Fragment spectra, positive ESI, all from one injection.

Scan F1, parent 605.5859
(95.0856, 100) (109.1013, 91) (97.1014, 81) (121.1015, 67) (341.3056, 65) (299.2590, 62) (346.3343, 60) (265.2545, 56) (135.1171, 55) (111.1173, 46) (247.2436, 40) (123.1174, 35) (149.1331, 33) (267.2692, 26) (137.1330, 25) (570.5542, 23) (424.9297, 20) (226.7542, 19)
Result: Likely inorganic or metal-containing ion. A better scan would help confirm this. Elutes at 1369 s.

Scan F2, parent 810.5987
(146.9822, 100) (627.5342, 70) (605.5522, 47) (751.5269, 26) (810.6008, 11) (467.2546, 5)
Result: Ion formula probably C44H86NNaO8P+. A better scan would help confirm this. Elutes at 1338 s.
Peak assignments: m/z 146.9822 C2H5NaO4P+; m/z 467.2546 C23H41NaO6P+; m/z 605.5522 C39H73O4+; m/z 751.5269 C41H77NaO8P+ (loss of C3H9N); m/z 810.6008 precursor

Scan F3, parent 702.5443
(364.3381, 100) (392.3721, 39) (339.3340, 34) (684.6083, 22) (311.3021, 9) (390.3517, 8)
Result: Ion formula probably C39H77NO7P+. A better scan would help confirm this. Much of the strong signal is not assigned to this ion. Elutes at 1327 s.

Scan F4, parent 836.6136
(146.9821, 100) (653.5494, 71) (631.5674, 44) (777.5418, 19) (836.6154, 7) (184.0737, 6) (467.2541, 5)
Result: Ion C46H88NNaO8P+, likely [M+Na]+ of C46H88NO8P; structure open. A better scan would help confirm this. Elutes at 1339 s.
Peak assignments: m/z 146.9821 C2H5NaO4P+; m/z 467.2541 C23H41NaO6P+; m/z 631.5674 C41H75O4+; m/z 777.5418 C43H79NaO8P+ (loss of C3H9N); m/z 836.6154 precursor

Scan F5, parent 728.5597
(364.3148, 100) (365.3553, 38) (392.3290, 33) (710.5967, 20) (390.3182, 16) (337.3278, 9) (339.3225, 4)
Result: Ion formula probably C41H79NO7P+. Likely class: Glycerophospholipids. A better scan would help confirm this. Elutes at 1345 s.
Peak assignments: m/z 392.3290 C21H47NO3P+

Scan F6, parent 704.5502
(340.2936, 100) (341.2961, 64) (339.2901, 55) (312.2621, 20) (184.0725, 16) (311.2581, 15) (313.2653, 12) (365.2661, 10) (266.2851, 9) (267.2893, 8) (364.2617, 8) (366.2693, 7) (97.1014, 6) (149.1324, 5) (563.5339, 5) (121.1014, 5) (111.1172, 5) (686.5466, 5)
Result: Low-mass fragments fit 149.1324 C11H17+, 121.1014 C9H13+, 97.1014 C7H13+. No confident formula. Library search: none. Elutes at 1320 s.

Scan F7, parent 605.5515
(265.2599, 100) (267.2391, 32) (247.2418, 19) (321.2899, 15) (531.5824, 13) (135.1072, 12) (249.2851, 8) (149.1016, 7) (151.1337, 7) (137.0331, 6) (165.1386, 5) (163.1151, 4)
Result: Ion formula probably C39H73O4+. Much of the strong signal is not assigned to this ion. Elutes at 1348 s.

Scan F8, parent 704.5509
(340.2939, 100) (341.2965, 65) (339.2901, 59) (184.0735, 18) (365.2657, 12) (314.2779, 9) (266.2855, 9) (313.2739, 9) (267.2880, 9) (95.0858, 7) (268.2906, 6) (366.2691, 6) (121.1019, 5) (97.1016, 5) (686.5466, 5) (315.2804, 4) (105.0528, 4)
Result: Low-mass fragments fit 121.1019 C9H13+, 95.0858 C7H11+. No confident formula. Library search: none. Elutes at 1312 s.

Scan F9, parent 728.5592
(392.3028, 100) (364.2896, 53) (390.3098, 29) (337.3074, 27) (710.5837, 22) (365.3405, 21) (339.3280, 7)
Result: Ion formula probably C41H79NO7P+. A better scan would help confirm this. Elutes at 1335 s.

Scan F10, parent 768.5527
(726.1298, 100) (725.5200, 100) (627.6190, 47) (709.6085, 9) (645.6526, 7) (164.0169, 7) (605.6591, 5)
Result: Ion formula probably C41H80NNaO8P+. Much of the strong signal is not assigned to this ion. Elutes at 1346 s.

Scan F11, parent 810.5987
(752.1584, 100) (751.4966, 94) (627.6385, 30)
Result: Ion formula probably C44H86NNaO8P+. A better scan would help confirm this. Much of the strong signal is not assigned to this ion. Elutes at 1338 s.

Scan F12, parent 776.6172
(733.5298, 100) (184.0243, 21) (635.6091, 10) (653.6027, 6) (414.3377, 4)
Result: Ion formula probably C43H87NO8P+. Much of the strong signal is not assigned to this ion. Elutes at 1357 s.

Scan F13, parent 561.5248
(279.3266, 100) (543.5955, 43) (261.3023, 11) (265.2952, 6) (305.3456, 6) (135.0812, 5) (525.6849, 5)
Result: Ion formula probably C37H69O3+. A better scan would help confirm this. Much of the strong signal is not assigned to this ion. Elutes at 1314 s.

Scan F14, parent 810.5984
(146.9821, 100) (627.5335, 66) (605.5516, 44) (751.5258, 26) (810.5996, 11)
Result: Ion formula C44H86NNaO8P+; adduct and structure open. A better scan would help confirm this. Elutes at 1329 s.
Peak assignments: m/z 146.9821 C2H5NaO4P+; m/z 627.5335 C39H72NaO4+; m/z 751.5258 C41H77NaO8P+ (loss of C3H9N); m/z 810.5996 precursor

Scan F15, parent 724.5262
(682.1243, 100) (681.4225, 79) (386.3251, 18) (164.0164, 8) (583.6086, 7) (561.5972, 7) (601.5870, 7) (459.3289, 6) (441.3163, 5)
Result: Ion formula C39H76NNaO7P+; adduct and structure open. A better scan would help confirm this. Much of the strong signal is not assigned to this ion. Elutes at 1312 s.

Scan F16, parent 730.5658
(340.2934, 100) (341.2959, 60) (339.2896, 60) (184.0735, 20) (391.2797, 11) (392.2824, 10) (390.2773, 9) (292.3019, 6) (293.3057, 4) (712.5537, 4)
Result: Ion formula probably C41H79NO7P+. What was isolated is the M+2 isotope of that ion. Elutes at 1319 s.

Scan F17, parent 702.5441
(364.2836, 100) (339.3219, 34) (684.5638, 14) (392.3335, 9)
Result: Ion formula C39H77NO7P+; adduct and structure open. A better scan would help confirm this. Elutes at 1317 s.

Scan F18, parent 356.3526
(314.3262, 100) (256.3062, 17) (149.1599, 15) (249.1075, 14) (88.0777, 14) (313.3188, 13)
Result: Ion formula probably C22H46NO2+. Much of the strong signal is not assigned to this ion. Elutes at 1356 s.

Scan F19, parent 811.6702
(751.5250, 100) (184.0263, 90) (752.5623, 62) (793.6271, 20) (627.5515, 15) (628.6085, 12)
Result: Ion formula probably C47H92N2O6P+. A better scan would help confirm this. Much of the strong signal is not assigned to this ion. Elutes at 1349 s.

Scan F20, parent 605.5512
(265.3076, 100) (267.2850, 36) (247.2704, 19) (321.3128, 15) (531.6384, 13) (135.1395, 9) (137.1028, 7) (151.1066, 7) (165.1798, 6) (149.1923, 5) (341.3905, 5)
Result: Ion formula probably C39H73O4+. A better scan would help confirm this. Much of the strong signal is not assigned to this ion. Elutes at 1358 s.

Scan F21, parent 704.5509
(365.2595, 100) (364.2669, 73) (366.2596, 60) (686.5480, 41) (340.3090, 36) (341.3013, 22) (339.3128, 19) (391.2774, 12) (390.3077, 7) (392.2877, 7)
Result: Ion formula probably C39H77NO7P+. What was isolated is the M+2 isotope of that ion. Elutes at 1312 s.

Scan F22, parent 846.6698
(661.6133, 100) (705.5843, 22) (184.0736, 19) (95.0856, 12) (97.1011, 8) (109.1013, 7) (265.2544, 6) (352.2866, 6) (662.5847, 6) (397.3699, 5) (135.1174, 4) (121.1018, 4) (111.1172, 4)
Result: Low-mass fragments fit 109.1013 C8H13+, 97.1011 C7H13+, 95.0856 C7H11+. No confident formula. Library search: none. Elutes at 1341 s.

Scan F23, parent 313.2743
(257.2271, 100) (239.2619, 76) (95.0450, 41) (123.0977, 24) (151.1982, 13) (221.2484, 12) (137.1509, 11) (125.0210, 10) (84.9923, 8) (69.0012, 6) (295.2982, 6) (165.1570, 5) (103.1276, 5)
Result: Ion formula probably C19H37O3+. Much of the strong signal is not assigned to this ion. Elutes at 1364 s.

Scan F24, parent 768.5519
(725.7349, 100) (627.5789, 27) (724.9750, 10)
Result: Ion formula C41H80NNaO8P+; adduct and structure open. A better scan would help confirm this. Much of the strong signal is not assigned to this ion. Elutes at 1355 s.

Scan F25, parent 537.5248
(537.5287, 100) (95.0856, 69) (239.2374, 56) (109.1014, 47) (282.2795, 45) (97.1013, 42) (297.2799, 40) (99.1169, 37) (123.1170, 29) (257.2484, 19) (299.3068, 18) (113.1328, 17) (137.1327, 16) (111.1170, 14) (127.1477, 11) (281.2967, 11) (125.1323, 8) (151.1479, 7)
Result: Candidate ion formulas, none certain: C35H69O3+, score 0.70. If right, neutral C35H68O3, [M+H]+. If C35H69O3+: peaks explained: 297.2799 C19H37O2+, 257.2484 C16H33O2+, 239.2374 C16H31O+, 151.1479 C11H19+, 137.1327 C10H17+, 127.1477 C9H19+, 125.1323 C9H17+, 123.1170 C9H15+, 113.1328 C8H17+, 111.1170 C8H15+, 109.1014 C8H13+, 99.1169 C7H15+, 97.1013 C7H13+, 95.0856 C7H11+. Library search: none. Elutes at 1360 s.

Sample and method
Sample origin: Homo sapiens
Acquired on: LTQ Orbitrap Velos
Study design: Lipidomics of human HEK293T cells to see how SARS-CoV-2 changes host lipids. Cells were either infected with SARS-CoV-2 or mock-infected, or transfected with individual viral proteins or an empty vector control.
Material: cells
Strain: HEK293T
Time: 48 h
Study: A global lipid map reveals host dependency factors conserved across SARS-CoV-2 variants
